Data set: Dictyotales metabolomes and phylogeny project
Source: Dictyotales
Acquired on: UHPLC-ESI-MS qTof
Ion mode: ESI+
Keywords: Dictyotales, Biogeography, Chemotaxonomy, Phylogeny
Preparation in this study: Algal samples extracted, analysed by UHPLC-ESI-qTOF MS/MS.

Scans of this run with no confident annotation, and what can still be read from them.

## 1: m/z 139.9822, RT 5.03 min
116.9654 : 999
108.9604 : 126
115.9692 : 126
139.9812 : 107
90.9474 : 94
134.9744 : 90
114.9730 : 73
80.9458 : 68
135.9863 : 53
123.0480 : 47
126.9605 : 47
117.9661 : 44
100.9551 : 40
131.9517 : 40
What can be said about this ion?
Likely inorganic or metal-containing ion. Estimated probability 0.65.

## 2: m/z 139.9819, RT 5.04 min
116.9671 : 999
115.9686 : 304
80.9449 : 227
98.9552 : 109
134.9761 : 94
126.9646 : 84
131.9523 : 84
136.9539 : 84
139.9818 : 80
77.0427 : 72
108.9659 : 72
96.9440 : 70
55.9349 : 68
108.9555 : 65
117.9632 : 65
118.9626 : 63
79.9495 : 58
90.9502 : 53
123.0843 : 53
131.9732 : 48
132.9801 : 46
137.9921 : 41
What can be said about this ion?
Likely inorganic or metal-containing ion. Estimated probability 0.65.

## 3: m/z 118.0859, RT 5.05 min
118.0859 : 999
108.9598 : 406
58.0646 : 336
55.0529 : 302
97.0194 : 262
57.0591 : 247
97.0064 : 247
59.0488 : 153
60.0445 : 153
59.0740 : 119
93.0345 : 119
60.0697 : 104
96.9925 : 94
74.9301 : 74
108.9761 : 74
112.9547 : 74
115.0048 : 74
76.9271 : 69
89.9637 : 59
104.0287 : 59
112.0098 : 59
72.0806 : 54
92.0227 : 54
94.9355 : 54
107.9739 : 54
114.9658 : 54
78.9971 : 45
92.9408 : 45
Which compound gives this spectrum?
The ion is C5H12NO2+.

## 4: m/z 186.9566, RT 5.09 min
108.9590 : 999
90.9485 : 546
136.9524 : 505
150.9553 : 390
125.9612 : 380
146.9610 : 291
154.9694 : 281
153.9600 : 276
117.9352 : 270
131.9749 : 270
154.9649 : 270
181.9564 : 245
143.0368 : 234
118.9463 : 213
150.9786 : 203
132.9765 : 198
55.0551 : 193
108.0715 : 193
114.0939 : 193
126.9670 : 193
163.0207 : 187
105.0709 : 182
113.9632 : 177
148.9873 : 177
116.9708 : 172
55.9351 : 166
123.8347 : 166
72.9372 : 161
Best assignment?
Likely inorganic or metal-containing ion. Estimated probability 0.65.

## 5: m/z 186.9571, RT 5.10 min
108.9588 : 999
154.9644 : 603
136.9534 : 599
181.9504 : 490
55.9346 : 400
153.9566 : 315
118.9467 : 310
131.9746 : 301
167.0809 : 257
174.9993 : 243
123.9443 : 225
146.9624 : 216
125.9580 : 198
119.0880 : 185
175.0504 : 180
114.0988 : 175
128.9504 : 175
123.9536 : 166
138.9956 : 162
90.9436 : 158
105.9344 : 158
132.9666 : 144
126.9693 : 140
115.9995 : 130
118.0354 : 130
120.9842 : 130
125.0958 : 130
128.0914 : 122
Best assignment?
Likely inorganic or metal-containing ion. Estimated probability 0.65.

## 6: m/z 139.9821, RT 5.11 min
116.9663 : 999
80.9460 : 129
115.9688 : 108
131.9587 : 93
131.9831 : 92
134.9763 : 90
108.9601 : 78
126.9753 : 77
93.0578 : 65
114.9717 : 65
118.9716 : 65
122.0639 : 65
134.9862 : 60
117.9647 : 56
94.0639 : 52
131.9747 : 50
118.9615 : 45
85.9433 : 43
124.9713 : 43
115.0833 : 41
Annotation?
Likely inorganic or metal-containing ion. Estimated probability 0.65.

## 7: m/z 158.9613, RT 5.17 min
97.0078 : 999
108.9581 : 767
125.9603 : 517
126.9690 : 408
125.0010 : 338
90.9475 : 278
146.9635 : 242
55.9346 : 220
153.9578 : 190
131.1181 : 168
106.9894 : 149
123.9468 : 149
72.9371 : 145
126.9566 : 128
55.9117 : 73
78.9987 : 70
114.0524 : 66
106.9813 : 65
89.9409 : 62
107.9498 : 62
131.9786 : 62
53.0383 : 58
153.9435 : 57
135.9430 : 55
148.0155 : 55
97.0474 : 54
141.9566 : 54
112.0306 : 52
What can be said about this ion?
Likely inorganic or metal-containing ion. Estimated probability 0.80.

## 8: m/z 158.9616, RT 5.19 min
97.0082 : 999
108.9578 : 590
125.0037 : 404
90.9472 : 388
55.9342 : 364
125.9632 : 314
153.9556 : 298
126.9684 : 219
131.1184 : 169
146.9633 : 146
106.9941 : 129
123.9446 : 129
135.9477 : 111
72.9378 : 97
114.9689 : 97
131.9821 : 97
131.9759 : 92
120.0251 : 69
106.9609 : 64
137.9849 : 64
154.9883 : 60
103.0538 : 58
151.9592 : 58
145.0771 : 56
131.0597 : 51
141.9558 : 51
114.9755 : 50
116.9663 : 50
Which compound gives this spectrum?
Likely inorganic or metal-containing ion. Estimated probability 0.80.

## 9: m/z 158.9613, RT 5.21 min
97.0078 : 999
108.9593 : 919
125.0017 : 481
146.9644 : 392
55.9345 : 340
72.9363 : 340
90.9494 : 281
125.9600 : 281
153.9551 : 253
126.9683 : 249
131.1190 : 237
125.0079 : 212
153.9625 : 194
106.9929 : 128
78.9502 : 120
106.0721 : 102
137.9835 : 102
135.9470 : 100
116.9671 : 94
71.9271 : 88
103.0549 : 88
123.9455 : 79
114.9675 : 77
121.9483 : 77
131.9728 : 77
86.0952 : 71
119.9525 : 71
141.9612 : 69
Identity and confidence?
Likely inorganic or metal-containing ion. Estimated probability 0.80.

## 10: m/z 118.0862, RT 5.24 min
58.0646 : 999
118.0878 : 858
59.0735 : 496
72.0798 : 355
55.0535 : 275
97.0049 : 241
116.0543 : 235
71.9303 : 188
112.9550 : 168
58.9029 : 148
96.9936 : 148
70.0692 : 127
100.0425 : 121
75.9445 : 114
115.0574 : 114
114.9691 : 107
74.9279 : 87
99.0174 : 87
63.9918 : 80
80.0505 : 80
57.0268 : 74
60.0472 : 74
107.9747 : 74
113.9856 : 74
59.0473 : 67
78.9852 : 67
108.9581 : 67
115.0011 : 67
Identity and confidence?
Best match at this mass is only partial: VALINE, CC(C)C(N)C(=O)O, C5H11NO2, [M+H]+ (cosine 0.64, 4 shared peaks). Tentative formulas, best first: C5H12NO2+, score 0.38. Losses from the precursor: CH2O2 to 72.0798, C2H4O2 to 58.0646. Small ions: 72.0798 C4H10N+, 58.0646 C3H8N+, 55.0535 C4H7+.

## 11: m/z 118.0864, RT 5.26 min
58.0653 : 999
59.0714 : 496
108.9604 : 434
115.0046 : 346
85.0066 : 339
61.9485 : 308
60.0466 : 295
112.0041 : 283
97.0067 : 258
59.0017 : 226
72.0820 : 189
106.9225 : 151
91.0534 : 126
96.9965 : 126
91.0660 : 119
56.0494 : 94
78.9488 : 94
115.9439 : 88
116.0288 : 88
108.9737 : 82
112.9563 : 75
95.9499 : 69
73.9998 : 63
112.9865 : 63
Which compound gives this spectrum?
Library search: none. No confident formula. Losses from the precursor: CH2O2 to 72.0820, C2H4O2 to 58.0653. Small ions: 58.0653 C3H8N+, 56.0494 C3H6N+.

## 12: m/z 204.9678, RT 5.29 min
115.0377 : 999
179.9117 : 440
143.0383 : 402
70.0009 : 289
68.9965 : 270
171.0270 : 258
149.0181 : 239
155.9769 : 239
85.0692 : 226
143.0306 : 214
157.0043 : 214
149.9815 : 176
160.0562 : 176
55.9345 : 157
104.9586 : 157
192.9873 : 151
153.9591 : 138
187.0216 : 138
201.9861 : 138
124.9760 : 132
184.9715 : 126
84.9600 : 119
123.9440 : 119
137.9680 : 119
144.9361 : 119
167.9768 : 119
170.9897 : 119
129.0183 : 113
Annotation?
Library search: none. No confident formula.

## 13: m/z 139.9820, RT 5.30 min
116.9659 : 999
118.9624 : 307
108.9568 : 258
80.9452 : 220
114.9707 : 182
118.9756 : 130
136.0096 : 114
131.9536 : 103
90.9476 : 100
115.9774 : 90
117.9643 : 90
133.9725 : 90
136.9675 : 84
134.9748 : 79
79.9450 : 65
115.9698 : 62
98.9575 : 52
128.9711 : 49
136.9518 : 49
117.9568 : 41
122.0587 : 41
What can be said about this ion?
Likely inorganic or metal-containing ion. Estimated probability 0.65.

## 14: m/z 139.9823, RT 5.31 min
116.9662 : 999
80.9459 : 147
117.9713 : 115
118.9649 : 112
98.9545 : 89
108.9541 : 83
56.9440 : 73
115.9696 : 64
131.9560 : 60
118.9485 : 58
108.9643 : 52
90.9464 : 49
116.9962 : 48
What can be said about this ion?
Likely inorganic or metal-containing ion. Estimated probability 0.65.

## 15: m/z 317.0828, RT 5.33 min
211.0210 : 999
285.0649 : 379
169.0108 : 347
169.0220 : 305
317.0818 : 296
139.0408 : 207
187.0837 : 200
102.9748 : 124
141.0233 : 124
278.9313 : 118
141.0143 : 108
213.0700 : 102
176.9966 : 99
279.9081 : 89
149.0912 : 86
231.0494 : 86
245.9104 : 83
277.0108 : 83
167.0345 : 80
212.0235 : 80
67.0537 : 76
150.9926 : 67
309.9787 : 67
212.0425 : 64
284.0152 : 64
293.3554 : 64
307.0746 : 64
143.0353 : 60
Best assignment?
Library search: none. No confident formula. Small ions: 67.0537 C5H7+.
